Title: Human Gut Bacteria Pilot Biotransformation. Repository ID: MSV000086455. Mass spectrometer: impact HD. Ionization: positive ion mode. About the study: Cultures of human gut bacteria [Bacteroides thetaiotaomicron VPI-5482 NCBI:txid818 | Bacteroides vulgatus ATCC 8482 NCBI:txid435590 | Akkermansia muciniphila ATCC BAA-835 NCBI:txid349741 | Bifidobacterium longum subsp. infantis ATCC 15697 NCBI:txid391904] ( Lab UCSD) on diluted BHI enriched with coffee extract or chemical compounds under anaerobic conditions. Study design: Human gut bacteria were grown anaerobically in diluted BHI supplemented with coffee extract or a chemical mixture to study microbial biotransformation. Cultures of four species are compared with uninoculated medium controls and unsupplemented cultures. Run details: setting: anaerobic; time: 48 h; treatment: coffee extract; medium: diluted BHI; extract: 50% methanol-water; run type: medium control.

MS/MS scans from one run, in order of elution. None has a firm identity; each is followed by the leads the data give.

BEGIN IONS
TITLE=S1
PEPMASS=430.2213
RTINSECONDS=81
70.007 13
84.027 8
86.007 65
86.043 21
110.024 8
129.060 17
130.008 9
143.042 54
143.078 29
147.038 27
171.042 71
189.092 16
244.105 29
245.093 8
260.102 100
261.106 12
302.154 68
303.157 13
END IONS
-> Low-mass fragments fit 110.024 C5H4NO2+. Formula: undetermined. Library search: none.

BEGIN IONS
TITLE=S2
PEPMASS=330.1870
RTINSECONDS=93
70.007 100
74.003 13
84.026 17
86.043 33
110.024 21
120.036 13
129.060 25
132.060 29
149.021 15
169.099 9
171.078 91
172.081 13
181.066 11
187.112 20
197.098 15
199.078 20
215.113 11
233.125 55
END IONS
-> Low-mass fragments fit 110.024 C5H4NO2+. Formula: undetermined. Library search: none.

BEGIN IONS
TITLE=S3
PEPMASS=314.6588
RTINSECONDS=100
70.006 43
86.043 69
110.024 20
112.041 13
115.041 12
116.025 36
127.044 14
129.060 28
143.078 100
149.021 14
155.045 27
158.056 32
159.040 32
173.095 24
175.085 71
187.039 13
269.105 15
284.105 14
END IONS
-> Low-mass fragments fit 110.024 C5H4NO2+. Formula: undetermined. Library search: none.

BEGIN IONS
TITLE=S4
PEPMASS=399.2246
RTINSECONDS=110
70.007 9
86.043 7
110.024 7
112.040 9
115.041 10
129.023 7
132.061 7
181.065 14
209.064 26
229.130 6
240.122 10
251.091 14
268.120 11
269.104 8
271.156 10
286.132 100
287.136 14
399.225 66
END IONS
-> Low-mass fragments fit 112.040 C5H6NO2+, 110.024 C5H4NO2+. Formula: undetermined. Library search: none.

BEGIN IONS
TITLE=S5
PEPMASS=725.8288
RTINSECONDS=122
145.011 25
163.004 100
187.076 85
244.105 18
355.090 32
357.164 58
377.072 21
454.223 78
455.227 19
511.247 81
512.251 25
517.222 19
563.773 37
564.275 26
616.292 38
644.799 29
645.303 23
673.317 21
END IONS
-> Precursor loses C6H10O5 to 563.773. Formula: undetermined. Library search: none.

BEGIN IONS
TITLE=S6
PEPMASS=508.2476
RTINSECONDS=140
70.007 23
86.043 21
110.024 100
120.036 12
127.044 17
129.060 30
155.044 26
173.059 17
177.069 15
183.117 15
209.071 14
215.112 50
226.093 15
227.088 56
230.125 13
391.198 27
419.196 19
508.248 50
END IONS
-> Low-mass fragments fit 155.044 C6H7N2O3+, 110.024 C5H4NO2+. Formula: undetermined. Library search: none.

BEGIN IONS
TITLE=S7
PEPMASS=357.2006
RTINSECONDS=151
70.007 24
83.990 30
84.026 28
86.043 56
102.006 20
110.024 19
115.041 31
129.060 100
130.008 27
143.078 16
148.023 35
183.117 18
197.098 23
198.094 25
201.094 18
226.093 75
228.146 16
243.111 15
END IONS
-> Low-mass fragments fit 110.024 C5H4NO2+. Formula: undetermined. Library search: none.

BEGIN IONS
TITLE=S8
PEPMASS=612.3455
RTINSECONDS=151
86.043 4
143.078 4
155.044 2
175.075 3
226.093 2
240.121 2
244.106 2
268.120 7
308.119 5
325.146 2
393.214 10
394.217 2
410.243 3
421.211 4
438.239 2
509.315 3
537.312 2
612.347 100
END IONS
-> Precursor loses C2H5NO2 to 537.312. Candidate ion formulas, none certain: C32H51N3NaO5S+ (score 0.09, explains 91%). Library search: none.

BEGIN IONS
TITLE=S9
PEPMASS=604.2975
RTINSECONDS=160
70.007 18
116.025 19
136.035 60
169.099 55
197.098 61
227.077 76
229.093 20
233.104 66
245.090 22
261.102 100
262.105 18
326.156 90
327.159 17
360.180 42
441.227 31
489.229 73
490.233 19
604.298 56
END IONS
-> Formula: undetermined. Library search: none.

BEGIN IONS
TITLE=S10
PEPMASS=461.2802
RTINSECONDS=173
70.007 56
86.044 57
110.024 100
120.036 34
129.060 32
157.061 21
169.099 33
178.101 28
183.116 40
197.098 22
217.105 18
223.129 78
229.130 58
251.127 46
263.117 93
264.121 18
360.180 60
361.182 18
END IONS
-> Low-mass fragments fit 157.061 C6H9N2O3+, 110.024 C5H4NO2+. Formula: undetermined. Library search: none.

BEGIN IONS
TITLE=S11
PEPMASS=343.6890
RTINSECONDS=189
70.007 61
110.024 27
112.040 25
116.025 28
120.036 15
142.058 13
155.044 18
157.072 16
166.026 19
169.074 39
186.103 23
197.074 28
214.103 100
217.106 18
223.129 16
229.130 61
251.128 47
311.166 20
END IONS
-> Low-mass fragments fit 110.024 C5H4NO2+. Formula: undetermined. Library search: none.

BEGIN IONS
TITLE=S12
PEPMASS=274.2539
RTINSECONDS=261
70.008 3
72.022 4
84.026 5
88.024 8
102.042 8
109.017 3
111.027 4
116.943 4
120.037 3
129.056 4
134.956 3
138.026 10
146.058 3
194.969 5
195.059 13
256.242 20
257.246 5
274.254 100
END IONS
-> Precursor loses H2O to 256.242. Formula: undetermined. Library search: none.

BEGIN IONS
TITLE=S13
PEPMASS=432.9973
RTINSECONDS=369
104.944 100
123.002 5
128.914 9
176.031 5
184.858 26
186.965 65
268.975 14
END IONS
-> Likely inorganic or metal-containing ion.

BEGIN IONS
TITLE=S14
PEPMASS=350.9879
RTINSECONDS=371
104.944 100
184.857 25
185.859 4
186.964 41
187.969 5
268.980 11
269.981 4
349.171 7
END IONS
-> Likely inorganic or metal-containing ion.

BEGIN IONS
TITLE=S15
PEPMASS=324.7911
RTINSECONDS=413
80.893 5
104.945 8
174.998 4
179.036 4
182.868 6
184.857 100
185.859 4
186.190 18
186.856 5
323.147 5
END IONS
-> Likely inorganic or metal-containing ion.

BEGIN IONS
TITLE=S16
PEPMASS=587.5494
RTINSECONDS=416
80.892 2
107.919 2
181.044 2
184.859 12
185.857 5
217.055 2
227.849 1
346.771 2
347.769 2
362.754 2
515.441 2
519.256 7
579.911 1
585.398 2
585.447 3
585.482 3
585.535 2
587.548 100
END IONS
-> Likely inorganic or metal-containing ion. This scan alone may not settle the call.

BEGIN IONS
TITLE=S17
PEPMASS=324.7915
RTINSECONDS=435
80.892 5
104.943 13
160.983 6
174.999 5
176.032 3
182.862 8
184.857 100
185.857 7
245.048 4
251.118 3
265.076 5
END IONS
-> Likely inorganic or metal-containing ion.

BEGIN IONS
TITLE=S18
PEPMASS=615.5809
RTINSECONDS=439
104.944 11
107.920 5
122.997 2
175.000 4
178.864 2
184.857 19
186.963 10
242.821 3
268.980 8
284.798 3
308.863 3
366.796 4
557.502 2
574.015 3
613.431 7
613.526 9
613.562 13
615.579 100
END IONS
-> Likely inorganic or metal-containing ion.

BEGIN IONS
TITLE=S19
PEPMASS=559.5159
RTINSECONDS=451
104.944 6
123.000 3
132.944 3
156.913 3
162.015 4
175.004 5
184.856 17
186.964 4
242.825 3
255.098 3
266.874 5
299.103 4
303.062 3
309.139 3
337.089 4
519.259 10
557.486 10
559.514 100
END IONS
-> Likely inorganic or metal-containing ion. This scan alone may not settle the call.

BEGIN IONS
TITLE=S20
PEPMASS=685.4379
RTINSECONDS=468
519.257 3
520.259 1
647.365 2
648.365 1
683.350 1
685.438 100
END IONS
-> Tentative composition C42H63NaO4P+. Another ion of the same compound would help confirm this.

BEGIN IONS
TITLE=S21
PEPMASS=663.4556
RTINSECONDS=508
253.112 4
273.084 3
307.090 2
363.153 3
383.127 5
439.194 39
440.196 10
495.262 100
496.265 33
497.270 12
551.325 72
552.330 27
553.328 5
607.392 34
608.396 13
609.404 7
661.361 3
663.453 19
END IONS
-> Likely Tris(2,4-di-tert-butylphenyl)phosphate, CC(C)(C)c1ccc(OP(=O)(Oc2ccc(C(C)(C)C)cc2C(C)(C)C)Oc2ccc(C(C)(C)C)cc2C(C)(C)C)c(C(C)(C)C)c1 (C42H63O4P, [M+H]+).

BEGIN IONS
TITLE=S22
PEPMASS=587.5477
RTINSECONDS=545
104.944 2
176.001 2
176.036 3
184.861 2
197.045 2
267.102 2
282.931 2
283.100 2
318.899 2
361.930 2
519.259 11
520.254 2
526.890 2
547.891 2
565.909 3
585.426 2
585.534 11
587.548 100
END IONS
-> Likely inorganic or metal-containing ion. This scan alone may not settle the call.

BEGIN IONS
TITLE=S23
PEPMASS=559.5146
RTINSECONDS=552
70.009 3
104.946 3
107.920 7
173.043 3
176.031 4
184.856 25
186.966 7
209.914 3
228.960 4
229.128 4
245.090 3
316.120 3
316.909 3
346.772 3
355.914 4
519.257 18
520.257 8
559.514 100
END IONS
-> Likely inorganic or metal-containing ion.

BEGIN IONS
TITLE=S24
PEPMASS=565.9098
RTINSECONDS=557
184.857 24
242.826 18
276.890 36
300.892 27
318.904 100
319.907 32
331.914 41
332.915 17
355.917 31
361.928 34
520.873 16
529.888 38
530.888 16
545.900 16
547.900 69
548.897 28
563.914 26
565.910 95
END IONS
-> Likely inorganic or metal-containing ion.

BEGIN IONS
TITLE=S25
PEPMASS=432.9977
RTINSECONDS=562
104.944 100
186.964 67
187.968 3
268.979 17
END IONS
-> Likely inorganic or metal-containing ion.
